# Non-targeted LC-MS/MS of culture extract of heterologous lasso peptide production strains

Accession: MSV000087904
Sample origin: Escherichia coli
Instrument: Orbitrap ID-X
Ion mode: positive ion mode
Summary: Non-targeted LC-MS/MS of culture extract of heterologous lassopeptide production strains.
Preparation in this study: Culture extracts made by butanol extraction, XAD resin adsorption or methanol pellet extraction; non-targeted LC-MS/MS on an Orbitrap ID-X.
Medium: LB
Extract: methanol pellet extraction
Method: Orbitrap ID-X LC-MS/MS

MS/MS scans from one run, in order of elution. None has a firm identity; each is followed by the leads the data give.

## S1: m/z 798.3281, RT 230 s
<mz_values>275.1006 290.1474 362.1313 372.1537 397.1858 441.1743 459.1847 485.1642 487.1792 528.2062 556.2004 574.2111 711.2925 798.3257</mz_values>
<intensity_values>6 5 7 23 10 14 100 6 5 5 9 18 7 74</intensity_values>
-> Ion C35H49N7NaO13+, likely [M+Na]+ of C35H49N7O13; structure open. Another ion of the same compound would help confirm this.

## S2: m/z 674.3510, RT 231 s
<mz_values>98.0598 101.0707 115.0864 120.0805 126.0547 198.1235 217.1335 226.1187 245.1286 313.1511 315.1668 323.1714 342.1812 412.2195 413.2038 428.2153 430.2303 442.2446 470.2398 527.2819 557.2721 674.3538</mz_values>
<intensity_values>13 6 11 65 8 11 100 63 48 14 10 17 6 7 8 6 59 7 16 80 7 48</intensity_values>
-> [M+H]+ of C32H47N7O9; probably CC(C)C(NC(=O)C(CO)NC(=O)C(CCC(N)=O)NC(=O)C1CCCN1C(=O)C1CCCN1C(=O)C(N)Cc1ccccc1)C(=O)O or a near isomer. Likely class: Polypeptides.
Candidates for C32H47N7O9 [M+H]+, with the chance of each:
  75% CC(C)C(NC(=O)C(CO)NC(=O)C(CCC(N)=O)NC(=O)C1CCCN1C(=O)C1CCCN1C(=O)C(N)Cc1ccccc1)C(=O)O
  25% none of these

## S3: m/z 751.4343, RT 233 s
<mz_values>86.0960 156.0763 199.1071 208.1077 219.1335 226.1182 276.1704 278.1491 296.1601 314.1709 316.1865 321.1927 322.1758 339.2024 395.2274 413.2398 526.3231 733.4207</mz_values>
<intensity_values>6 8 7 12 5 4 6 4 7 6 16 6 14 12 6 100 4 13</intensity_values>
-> Precursor loses H2O to 733.4207. Tentative composition C35H59N8O10+. This scan alone may not settle the call.

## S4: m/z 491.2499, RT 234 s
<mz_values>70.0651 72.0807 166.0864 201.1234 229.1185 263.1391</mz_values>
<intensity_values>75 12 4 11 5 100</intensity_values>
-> Tentative composition C24H35N4O7+. This scan alone may not settle the call.

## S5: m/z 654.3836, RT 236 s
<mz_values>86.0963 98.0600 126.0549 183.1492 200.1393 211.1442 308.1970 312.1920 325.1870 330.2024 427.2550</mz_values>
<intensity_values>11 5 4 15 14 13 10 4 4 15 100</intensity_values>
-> Tentatively CCC(C)C(NC(=O)C(N)CC(N)=O)C(=O)N1CCCC1C(=O)N1CCCC1C(=O)NC(CC(C)C)C(=O)NC(C(=O)O)C(C)O or a related isomer (C30H51N7O9, [M+H]+). Likely class: Polypeptides.
Candidates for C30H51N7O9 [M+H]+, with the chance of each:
  50% CCC(C)C(NC(=O)C(N)CC(N)=O)C(=O)N1CCCC1C(=O)N1CCCC1C(=O)NC(CC(C)C)C(=O)NC(C(=O)O)C(C)O
  6% CC(C)CC(NC(=O)C1CCCN1C(=O)C1CCCN1C(=O)C(CC(C)C)NC(=O)C(N)CC(N)=O)C(=O)NC(C(=O)O)C(C)O
  3% CCC(C)C(NC(=O)C1CCCN1C(=O)C1CCCN1C(=O)C(NC(=O)C(N)CC(N)=O)C(C)CC)C(=O)NC(C(=O)O)C(C)O (in silico)
  41% none of these

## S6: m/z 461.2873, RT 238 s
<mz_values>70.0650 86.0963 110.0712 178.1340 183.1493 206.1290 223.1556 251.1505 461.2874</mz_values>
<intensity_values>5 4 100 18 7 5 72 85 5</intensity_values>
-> By mass alone: 110.0712 C5H8N3+. Commonly read as 110.0712 (histidine immonium), though other structures fit. Tentative formulas, best first: C23H37N6O4+ 0.20. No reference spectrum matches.

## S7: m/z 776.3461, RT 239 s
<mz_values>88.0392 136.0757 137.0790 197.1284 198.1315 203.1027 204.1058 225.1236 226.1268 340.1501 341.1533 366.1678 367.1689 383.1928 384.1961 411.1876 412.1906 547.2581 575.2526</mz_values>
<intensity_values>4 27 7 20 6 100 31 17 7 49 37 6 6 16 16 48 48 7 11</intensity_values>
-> Assigned ions: 341.1533 C24H21O2+, 203.1027 C8H15N2O4+, 136.0757 C8H10NO+. Ion C35H50N7O13+, likely [M+H]+ of C35H49N7O13; structure open.

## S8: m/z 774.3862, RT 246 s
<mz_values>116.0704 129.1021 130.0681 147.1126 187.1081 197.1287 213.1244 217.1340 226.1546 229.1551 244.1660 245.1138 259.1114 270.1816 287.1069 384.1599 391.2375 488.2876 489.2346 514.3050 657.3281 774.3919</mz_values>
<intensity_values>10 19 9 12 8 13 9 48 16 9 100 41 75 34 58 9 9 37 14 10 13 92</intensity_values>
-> By mass alone: 147.1126 C6H15N2O2+, 129.1021 C6H13N2O+, 116.0704 C5H10NO2+. Formula: undetermined. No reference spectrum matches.

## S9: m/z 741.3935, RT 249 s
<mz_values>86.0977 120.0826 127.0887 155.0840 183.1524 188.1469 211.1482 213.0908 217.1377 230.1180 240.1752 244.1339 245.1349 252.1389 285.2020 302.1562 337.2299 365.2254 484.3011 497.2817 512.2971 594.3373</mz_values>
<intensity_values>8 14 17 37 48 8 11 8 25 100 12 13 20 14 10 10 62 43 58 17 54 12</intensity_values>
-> Ion C36H53N8O9+, likely [M+H]+ of C36H52N8O9; structure open.
Candidates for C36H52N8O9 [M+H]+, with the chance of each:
  47% CCC(C)C(NC(=O)C1CCCN1C(=O)CNC(=O)C1CCCN1C(=O)C(N)Cc1ccccc1)C(=O)N1CCCC1C(=O)NC(CC(N)=O)C(=O)O
  53% none of these

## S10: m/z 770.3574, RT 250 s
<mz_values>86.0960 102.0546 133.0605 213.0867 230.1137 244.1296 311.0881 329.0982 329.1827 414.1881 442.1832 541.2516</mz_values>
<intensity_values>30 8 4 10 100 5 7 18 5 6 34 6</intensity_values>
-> Ion C33H52N7O14+, likely [M+H]+ of C33H51N7O14; structure open. Likely class: Carboxylic acids and derivatives.

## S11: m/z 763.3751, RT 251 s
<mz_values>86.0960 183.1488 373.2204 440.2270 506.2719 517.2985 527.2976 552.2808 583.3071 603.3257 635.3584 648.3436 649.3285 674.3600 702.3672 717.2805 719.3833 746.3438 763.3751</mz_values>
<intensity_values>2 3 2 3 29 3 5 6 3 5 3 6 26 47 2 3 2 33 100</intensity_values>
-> Ion C36H52N8NaO9+, likely [M+Na]+ of C36H52N8O9; structure open.

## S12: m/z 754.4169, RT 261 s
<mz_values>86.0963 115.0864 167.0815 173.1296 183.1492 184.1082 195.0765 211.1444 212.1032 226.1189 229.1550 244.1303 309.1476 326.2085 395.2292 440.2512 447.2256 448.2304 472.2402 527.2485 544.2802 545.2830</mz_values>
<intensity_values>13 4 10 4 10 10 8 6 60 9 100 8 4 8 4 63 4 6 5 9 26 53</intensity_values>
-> Ion C35H60N7O9S+, likely [M+H]+ of C35H59N7O9S; structure open. This scan alone may not settle the call.

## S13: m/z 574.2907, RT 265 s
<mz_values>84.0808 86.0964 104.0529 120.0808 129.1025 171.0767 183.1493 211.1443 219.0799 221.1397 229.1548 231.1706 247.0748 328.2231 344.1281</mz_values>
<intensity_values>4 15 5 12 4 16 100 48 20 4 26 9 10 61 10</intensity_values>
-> By mass alone: 171.0767 C7H11N2O3+, 120.0808 C8H10N+, 86.0964 C5H12N+. Formula: undetermined. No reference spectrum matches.

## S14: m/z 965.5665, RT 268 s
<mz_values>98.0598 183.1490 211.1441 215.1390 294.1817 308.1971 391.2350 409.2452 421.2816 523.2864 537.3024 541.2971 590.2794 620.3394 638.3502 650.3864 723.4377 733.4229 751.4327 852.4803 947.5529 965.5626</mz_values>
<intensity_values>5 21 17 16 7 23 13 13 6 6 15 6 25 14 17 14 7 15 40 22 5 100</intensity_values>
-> Precursor loses H2O to 947.5529. Ion C45H77N10O13+, likely [M+H]+ of C45H76N10O13; structure open. Likely class: Polypeptides.
Candidates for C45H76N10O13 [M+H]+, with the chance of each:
  51% CCC(C)C(N)C(=O)N1CCCC1C(=O)N1CCCC1C(=O)NC(CC(C)C)C(=O)NC(C(=O)NC(CCC(N)=O)C(=O)NC(C(=O)N1CCCC1C(=O)NC(C(=O)O)C(C)C)C(C)O)C(C)O
  49% none of these

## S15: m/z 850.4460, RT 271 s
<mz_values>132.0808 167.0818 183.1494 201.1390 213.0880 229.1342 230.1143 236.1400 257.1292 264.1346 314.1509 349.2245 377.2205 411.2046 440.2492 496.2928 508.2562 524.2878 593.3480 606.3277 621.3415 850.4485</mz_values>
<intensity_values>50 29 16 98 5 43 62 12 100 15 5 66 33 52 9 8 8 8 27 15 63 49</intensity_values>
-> Tentative composition C42H60N9O10+.

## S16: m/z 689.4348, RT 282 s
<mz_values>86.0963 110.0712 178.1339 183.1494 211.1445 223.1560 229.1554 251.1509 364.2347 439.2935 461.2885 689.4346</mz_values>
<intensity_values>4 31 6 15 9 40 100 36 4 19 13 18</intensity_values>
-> Tentatively CC(C)CC(NC(=O)C1CCCN1C(=O)C(CC(C)C)NC(=O)C1CCCN1C(=O)C(CC(C)C)NC(=O)C(N)Cc1cnc[nH]1)C(=O)O or a related isomer (C34H56N8O7, [M+H]+).
Candidates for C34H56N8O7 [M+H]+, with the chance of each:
  31% CC(C)CC(NC(=O)C1CCCN1C(=O)C(CC(C)C)NC(=O)C1CCCN1C(=O)C(CC(C)C)NC(=O)C(N)Cc1cnc[nH]1)C(=O)O
  4% CC(C)CC(N)C(=O)NC(Cc1cnc[nH]1)C(=O)NC(CC(C)C)C(=O)N1CCCC1C(=O)NC(CC(C)C)C(=O)N1CCCC1C(=O)O
  65% none of these

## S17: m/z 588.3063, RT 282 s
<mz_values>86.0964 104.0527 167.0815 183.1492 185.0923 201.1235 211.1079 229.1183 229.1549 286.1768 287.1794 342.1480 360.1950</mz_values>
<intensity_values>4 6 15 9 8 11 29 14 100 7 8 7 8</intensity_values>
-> Ion C29H42N5O8+, likely [M+H]+ of C29H41N5O8; structure open. This scan alone may not settle the call.
Candidates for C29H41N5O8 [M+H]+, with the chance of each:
  13% CC(C)C(NC(=O)C(CCC(=O)O)NC(=O)C1CCCN1C(=O)C(Cc1ccccc1)NC(=O)C1CCCN1)C(=O)O (in silico)
  87% none of these

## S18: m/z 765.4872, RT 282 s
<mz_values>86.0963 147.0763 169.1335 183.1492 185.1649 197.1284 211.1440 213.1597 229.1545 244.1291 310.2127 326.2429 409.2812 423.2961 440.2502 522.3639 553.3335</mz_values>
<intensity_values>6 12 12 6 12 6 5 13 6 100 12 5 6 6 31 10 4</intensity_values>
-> Main product ions: 440.2502 C20H34N5O6+, 310.2127 C16H28N3O3+, 244.1291 C10H18N3O4+, 213.1597 C11H21N2O2+, 185.1649 C10H21N2O+, 147.0763 C5H11N2O3+. Ion C37H65N8O9+, likely [M+H]+ of C37H64N8O9; structure open.

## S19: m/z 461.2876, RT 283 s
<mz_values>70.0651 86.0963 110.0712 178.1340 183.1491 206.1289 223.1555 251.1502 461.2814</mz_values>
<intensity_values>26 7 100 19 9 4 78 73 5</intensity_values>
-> By mass alone: 110.0712 C5H8N3+, 86.0963 C5H12N+, 70.0651 C4H8N+. Commonly read as 110.0712 (histidine immonium), 70.0651 (proline immonium), though other structures fit. Tentative formulas, best first: C23H37N6O4+ 0.15. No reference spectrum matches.

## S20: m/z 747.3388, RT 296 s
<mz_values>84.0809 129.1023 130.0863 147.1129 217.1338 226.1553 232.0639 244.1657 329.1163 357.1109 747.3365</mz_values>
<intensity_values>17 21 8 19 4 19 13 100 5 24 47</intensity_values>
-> By mass alone: 147.1129 C6H15N2O2+, 130.0863 C6H12NO2+, 129.1023 C6H13N2O+, 84.0809 C5H10N+. Commonly read as 84.0809 (lysine or pipecolate immonium), though other structures fit. Formula: undetermined. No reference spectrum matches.

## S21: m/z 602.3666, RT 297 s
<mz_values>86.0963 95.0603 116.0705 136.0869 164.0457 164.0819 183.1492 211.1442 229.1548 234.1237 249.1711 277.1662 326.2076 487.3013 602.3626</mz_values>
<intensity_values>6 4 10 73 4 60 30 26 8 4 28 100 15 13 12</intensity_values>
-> By mass alone: 136.0869 C7H10N3+, 116.0705 C5H10NO2+, 86.0963 C5H12N+. Formula: undetermined. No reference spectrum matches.

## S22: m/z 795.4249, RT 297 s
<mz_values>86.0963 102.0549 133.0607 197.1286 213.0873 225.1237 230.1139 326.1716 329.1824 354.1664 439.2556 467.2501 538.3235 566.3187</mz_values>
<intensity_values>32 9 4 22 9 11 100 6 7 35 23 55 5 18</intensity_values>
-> Ion C36H59N8O12+, likely [M+H]+ of C36H58N8O12; structure open.
